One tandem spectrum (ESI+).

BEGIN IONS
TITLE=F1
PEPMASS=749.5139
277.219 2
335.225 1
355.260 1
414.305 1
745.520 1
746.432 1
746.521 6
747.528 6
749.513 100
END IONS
Ion formula probably C43H74O8P+. This ion alone may not settle the call. It comes off at 8.2 min.

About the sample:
Sample origin: Mus musculus
MS platform: impact
Preparation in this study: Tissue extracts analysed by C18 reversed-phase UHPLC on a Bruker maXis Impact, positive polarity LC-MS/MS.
Treatment: Trichomonas colonization
Material: vagina
Method: C18 RP-UHPLC positive maXis Impact
Accession: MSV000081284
